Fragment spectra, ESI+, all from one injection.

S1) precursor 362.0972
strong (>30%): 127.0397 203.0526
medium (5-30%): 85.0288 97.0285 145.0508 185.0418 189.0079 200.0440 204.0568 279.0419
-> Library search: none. No confident formula. Fragments with one fitting formula: 127.0397 C6H7O3+, 97.0285 C5H5O2+, 85.0288 C4H5O2+. Observed at 0.4 min.

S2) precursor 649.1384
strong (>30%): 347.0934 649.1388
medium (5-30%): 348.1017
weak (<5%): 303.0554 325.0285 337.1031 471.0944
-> Likely Quercetin 3-O-sophoroside, O=c1c(OC2OC(CO)C(O)C(O)C2OC2OC(CO)C(O)C(O)C2O)c(-c2ccc(O)c(O)c2)oc2cc(O)cc(O)c12 or a close isomer (C27H30O17, [M+Na]+). Class: Flavonoids. Observed at 3.6 min.
Structure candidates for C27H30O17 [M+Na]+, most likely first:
Quercetin 3-gentiobioside, O=c1c(OC2OC(COC3OC(CO)C(O)C(O)C3O)C(O)C(O)C2O)c(-c2ccc(O)c(O)c2)oc2cc(O)cc(O)c12, p=10%
Quercetin 3-O-sophoroside, O=c1c(OC2OC(CO)C(O)C(O)C2OC2OC(CO)C(O)C(O)C2O)c(-c2ccc(O)c(O)c2)oc2cc(O)cc(O)c12, p=3%
not listed, p=87%
Annotated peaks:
303.0554: C8H15O12+
347.0934: C21H15O5+
649.1388: precursor

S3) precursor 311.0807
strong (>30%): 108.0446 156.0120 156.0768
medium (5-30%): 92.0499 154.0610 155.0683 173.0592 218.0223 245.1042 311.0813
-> Likely Sulfadimethoxine, COc1cc(NS(=O)(=O)c2ccc(N)cc2)nc(OC)n1 (C12H14N4O4S, [M+H]+). Class: Benzene and substituted derivatives. Observed at 4.3 min.
Structure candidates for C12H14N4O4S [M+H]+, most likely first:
Sulfadimethoxine, COc1cc(NS(=O)(=O)c2ccc(N)cc2)nc(OC)n1, p=79%
sulphamoprine, COc1cc(OC)nc(NS(=O)(=O)c2ccc(N)cc2)n1, p=9%
Sulfadoxine, COc1ncnc(NS(=O)(=O)c2ccc(N)cc2)c1OC, p=5%
not listed, p=7%
Annotated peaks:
92.0499: C6H6N+ (*c1ccc(N)cc1)
108.0446: C6H6NO+
154.0610: C6H8N3O2+ (*Nc1cc(OC)nc(OC)n1)
156.0120: C6H6NO2S+ (*S(=O)(=O)c1ccc(N)cc1)
156.0768: C6H10N3O2+ (*Nc1cc(OC)nc(OC)n1)
218.0223: C6H8N3O4S+ (*S(=O)(=O)Nc1cc(OC)nc(OC)n1)
245.1042: C12H13N4O2+ loss of H2O2S
311.0813: precursor

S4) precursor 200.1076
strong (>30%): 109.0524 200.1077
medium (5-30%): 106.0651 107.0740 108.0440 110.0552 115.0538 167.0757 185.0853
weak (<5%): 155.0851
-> [M+H]+ of C13H13NO; a weak lead is 3-(4-methylanilino)phenol, Cc1ccc(Nc2cccc(O)c2)cc1 or something close to it. Class: Benzene and substituted derivatives. Observed at 5.6 min.
Annotated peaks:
106.0651: C7H8N+ loss of C6H6O
107.0740: C7H9N+•
108.0440: C6H6NO+ loss of C7H8
109.0524: C6H7NO+•
115.0538: C9H7+ loss of C4H7NO
200.1077: precursor

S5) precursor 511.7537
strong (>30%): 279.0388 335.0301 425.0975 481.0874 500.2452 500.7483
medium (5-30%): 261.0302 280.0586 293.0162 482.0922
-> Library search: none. No confident formula. Observed at 5.8 min.

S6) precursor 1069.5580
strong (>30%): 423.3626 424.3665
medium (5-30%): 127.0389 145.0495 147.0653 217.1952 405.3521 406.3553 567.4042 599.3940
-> Likely Soyasaponin bg, CC1=C(O)C(=O)CC(OC2CC(C)(C)CC3C4=CCC5C6(C)CCC(OC7OC(C(=O)O)C(O)C(O)C7OC7OC(CO)C(O)C(O)C7OC7OC(C)C(O)C(O)C7O)C(C)(CO)C6CCC5(C)C4(C)CCC23C)O1 or a close isomer (C54H84O21, [M+H]+). Observed at 6.1 min.
Structure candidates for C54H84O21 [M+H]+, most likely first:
Soyasaponin bg, CC1=C(O)C(=O)CC(OC2CC(C)(C)CC3C4=CCC5C6(C)CCC(OC7OC(C(=O)O)C(O)C(O)C7OC7OC(CO)C(O)C(O)C7OC7OC(C)C(O)C(O)C7O)C(C)(CO)C6CCC5(C)C4(C)CCC23C)O1, p=72%
not listed, p=28%
Annotated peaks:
127.0389: C6H7O3+
145.0495: C6H9O4+
147.0653: C6H11O4+
217.1952: C16H25+
405.3521: C30H45+
423.3626: C30H47O+
599.3940: C36H55O7+

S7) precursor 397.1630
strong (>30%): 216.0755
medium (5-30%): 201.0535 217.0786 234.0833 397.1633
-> Likely C=CCc1cc(OC)c(OC(C)C(O)c2ccc(O)c(OC)c2)c(OC)c1 (C21H26O6, [M+Na]+). Observed at 6.2 min.
Structure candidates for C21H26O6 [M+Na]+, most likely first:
C=CCc1cc(OC)c(OC(C)C(O)c2ccc(O)c(OC)c2)c(OC)c1, p=78%
not listed, p=22%
Annotated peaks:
216.0755: C11H13NaO3+•
397.1633: precursor

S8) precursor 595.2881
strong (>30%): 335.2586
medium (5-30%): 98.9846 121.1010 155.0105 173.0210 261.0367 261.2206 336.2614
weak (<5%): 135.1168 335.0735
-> Probably LPI 18:3, C27H47O12P, as [M+H]+. Observed at 6.3 min.
Annotated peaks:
98.9846: H4O4P+
121.1010: C9H13+
135.1168: C10H15+
155.0105: C3H8O5P+
173.0210: C3H10O6P+
261.0367: C6H14O9P+
261.2206: C18H29O+
335.0735: C9H20O11P+
335.2586: C21H35O3+

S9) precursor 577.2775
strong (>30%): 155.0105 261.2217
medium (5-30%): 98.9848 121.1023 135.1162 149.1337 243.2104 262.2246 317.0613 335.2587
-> Tentative composition C27H46O11P+. Observed at 6.3 min.
Annotated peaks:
98.9848: H4O4P+
135.1162: C10H15+
155.0105: C3H8O5P+
243.2104: C18H27+
261.2217: C18H29O+
335.2587: C21H35O3+

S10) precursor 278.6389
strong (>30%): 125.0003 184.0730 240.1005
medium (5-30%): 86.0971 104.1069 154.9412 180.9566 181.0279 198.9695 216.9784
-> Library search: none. No confident formula. Observed at 6.4 min.

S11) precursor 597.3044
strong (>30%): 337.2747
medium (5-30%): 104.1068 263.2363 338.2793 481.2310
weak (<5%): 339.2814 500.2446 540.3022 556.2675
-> Tentatively the lipid LPI 18:2 (C27H49O12P, [M+H]+). Observed at 6.5 min.
Annotated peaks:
263.2363: C18H31O+
337.2747: C21H37O3+

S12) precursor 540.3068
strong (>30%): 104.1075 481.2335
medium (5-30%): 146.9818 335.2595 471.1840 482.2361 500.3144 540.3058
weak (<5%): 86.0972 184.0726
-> Likely formula C26H48NO7P ([M+Na]+, ion C26H48NNaO7P+). Class: Glycerophospholipids. Observed at 6.5 min.
Annotated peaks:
86.0972: C5H12N+
104.1075: C5H14NO+
146.9818: C2H5NaO4P+
335.2595: C21H35O3+
481.2335: C23H39NaO7P+ loss of C3H9N
500.3144: C26H47NO6P+ loss of HNaO

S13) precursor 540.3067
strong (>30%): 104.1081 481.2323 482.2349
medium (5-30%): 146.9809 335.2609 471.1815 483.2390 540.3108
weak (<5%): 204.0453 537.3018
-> Probably LPC 18:3, C26H48NO7P, as [M+Na]+. This scan alone may not settle the call. Observed at 6.5 min.
Annotated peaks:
104.1081: C5H14NO+
335.2609: C24H33N+•
481.2323: C23H39NaO7P+ loss of C3H9N
540.3108: precursor

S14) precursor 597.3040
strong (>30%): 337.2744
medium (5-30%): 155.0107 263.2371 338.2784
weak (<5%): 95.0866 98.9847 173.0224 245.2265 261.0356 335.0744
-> Tentatively the lipid LPI 18:2 (C27H49O12P, [M+H]+). Observed at 6.6 min.
Annotated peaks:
98.9847: H4O4P+
155.0107: C3H8O5P+
263.2371: C18H31O+
335.0744: C9H20O11P+
337.2744: C21H37O3+

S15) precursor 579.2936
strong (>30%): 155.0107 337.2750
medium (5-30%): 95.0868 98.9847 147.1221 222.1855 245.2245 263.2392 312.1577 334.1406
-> Tentative composition C27H48O11P+. Class: Glycerophospholipids. This scan alone may not settle the call. Observed at 6.6 min.
Annotated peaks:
98.9847: H4O4P+
155.0107: C3H8O5P+
312.1577: C16H24O6+•
337.2750: C21H37O3+

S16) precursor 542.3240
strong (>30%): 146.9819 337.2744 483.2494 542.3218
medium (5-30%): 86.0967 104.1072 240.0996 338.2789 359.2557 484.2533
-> Likely formula C26H50NO7P ([M+Na]+, ion C26H50NNaO7P+). Class: Glycerophospholipids. Observed at 6.7 min.
Annotated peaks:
86.0967: C5H12N+
104.1072: C5H14NO+
146.9819: C2H5NaO4P+
337.2744: C21H37O3+
359.2557: C21H36NaO3+ loss of C5H14NO4P
483.2494: C23H41NaO7P+ loss of C3H9N
542.3218: precursor

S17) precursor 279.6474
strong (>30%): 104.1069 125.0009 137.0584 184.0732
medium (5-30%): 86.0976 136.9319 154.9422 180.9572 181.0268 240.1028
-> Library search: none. No confident formula. Observed at 6.7 min.

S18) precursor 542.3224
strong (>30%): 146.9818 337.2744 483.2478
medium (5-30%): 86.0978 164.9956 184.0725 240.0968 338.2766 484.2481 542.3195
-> Likely formula C26H50NO7P ([M+Na]+, ion C26H50NNaO7P+). Class: Glycerophospholipids. Observed at 6.7 min.
Annotated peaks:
146.9818: C2H5NaO4P+
184.0725: C9H12O4+•
337.2744: C21H37O3+
483.2478: C23H41NaO7P+ loss of C3H9N
542.3195: precursor

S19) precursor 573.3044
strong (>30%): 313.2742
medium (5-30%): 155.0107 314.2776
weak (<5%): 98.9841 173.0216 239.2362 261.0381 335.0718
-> Probably LPI 16:0, C25H49O12P, as [M+H]+. Observed at 6.8 min.
Annotated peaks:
155.0107: C3H8O5P+
313.2742: C19H37O3+

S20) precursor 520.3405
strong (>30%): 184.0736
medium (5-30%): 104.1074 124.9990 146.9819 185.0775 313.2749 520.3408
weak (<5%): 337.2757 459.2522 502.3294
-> Tentatively the lipid LPC 18:2 (C26H50NO7P, [M+H]+). Observed at 6.9 min.
Annotated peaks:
104.1074: C5H14NO+
124.9990: C2H6O4P+
184.0736: C5H15NO4P+
313.2749: C19H37O3+
520.3408: precursor

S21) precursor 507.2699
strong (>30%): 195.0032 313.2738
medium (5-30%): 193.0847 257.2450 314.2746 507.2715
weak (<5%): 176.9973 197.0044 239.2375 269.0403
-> Probably LPG 16:0, C22H45O9P, as [M+Na]+. Observed at 7.0 min.
Annotated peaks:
195.0032: C3H9NaO6P+
269.0403: C6H15NaO8P+
313.2738: C19H37O3+ loss of C3H8NaO6P
507.2715: precursor

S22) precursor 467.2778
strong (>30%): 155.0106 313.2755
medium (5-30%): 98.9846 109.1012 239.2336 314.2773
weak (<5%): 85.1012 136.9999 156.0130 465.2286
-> Ion formula C22H44O8P+; adduct and structure open. Observed at 7.1 min.

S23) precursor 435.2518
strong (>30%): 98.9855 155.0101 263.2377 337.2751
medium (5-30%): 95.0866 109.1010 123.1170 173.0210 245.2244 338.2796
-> Tentatively the lipid LPA 18:2 (C21H39O7P, [M+H]+). Observed at 7.2 min.
Annotated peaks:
95.0866: C7H11+
109.1010: C8H13+
123.1170: C9H15+
155.0101: C3H8O5P+
173.0210: C3H10O6P+
263.2377: C18H31O+ loss of C3H9O6P
337.2751: C21H37O3+ loss of H3PO4

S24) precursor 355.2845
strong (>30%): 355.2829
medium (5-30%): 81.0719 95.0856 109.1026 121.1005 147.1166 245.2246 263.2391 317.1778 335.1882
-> Tentative composition C21H39O4+. Observed at 8.2 min.

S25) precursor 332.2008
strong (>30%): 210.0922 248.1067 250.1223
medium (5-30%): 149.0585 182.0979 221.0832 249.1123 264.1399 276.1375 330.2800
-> [M+H]+ of C23H25NO; a weak lead is Mahanimbine, CC(C)=CCCC1(C)C=Cc2c(c(C)cc3c2[nH]c2ccccc23)O1 or something close to it. Class: Indoles and derivatives. Observed at 8.7 min.
Structure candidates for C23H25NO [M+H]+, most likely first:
Mahanimbine, CC(C)=CCCC1(C)C=Cc2c(c(C)cc3c2[nH]c2ccccc23)O1, p=36%
CC(C)=CCCC1(C)C=Cc2c(ccc3c2[nH]c2ccc(C)cc23)O1, p=11%
CC(C)=CCCC1(C)C=Cc2c(ccc3[nH]c4ccc(C)cc4c23)O1, p=6%
C=C(C)C1CCC2(C)CC1c1c(c(C)cc3c1[nH]c1ccccc13)O2, p=6%
C=C(C)C1CCC2(C)CC1c1c(ccc3c1[nH]c1ccc(C)cc13)O2, p=5%
not listed, p=36%
Annotated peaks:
210.0922: C14H12NO+ loss of C9H14
248.1067: C17H14NO+ loss of C6H12
250.1223: C17H16NO+ loss of C6H10
276.1375: C19H18NO+ loss of C4H8

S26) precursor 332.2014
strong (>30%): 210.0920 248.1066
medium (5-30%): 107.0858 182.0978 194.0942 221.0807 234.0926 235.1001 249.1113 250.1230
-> [M+H]+ of C23H25NO; a weak lead is Mahanimbine, CC(C)=CCCC1(C)C=Cc2c(c(C)cc3c2[nH]c2ccccc23)O1 or something close to it. Class: Indoles and derivatives. Observed at 8.8 min.
Structure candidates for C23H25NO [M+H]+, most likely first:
Mahanimbine, CC(C)=CCCC1(C)C=Cc2c(c(C)cc3c2[nH]c2ccccc23)O1, p=36%
CC(C)=CCCC1(C)C=Cc2c(ccc3c2[nH]c2ccc(C)cc23)O1, p=11%
CC(C)=CCCC1(C)C=Cc2c(ccc3[nH]c4ccc(C)cc4c23)O1, p=6%
C=C(C)C1CCC2(C)CC1c1c(c(C)cc3c1[nH]c1ccccc13)O2, p=6%
C=C(C)C1CCC2(C)CC1c1c(ccc3c1[nH]c1ccc(C)cc13)O2, p=5%
not listed, p=36%
Annotated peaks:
107.0858: C8H11+
210.0920: C14H12NO+ loss of C9H14
234.0926: C16H12NO+ loss of C7H14
248.1066: C17H14NO+ loss of C6H12
250.1230: C17H16NO+ loss of C6H10

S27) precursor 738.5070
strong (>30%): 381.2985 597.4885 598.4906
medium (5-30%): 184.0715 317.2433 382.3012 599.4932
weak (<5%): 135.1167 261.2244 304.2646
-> Ion formula C41H73NO8P+; adduct and structure open. Observed at 9.1 min.

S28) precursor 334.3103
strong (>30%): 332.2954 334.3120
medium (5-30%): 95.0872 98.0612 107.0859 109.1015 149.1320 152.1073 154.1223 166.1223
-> Ion formula C22H40NO+; adduct and structure open. Observed at 9.1 min.

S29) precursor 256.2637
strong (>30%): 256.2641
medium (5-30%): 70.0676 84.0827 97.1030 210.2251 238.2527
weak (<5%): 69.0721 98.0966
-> Ion formula C16H34NO+; adduct and structure open. This scan alone may not settle the call. Observed at 9.2 min.

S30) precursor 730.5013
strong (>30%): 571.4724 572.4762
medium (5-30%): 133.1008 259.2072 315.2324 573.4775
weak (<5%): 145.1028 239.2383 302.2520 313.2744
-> Tentative composition C39H73NO9P+. Observed at 9.2 min.
Annotated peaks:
133.1008: C10H13+
239.2383: C16H31O+
313.2744: C19H37O3+
315.2324: C21H31O2+
571.4724: C37H63O4+ loss of C2H10NO5P

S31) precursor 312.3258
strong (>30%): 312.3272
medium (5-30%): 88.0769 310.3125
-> Ion formula C20H42NO+; adduct and structure open. This scan alone may not settle the call. Observed at 9.4 min.

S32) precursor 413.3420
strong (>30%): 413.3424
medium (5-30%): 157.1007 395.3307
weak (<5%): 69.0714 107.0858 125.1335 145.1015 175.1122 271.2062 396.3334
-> Likely formula C28H44O2 ([M+H]+, ion C28H45O2+). Observed at 9.4 min.
Annotated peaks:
107.0858: C8H11+
125.1335: C9H17+
145.1015: C11H13+
157.1007: C12H13+
175.1122: C12H15O+
271.2062: C19H27O+ loss of C9H18O
395.3307: C28H43O+ loss of H2O
413.3424: precursor

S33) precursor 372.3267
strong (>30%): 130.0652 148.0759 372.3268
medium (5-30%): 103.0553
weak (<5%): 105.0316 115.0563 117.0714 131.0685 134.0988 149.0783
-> Likely formula C25H41NO ([M+H]+, ion C25H42NO+). Observed at 9.6 min.
Structure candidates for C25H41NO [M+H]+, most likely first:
N-hexadecyl-3-phenylprop-2-enamide, CCCCCCCCCCCCCCCCNC(=O)C=Cc1ccccc1, p=21%
CCCCCCCCCCCCCCCC[N+]([O-])=CC=Cc1ccccc1 (in silico), p=15%
not listed, p=64%
Annotated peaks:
103.0553: C8H7+
130.0652: C9H8N+
148.0759: C9H10NO+
372.3268: precursor

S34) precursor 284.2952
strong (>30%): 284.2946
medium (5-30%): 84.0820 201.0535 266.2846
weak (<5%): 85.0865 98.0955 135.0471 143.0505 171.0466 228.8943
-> Ion formula C18H38NO+; adduct and structure open. This scan alone may not settle the call. Observed at 9.8 min.

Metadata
Source given for the study: food metagenome
Instrument: maXis
Setting: solid material, frozen
Food category: food_source_plant
Material: Beans_dry_cooked_NS_as_to_type_and_as_to_fat_added_in_cooking
Extract: ethanol-water (19:1)
Method: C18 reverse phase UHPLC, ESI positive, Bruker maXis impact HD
Study: GFOP - Food - Beverage - Data set 1
Tags: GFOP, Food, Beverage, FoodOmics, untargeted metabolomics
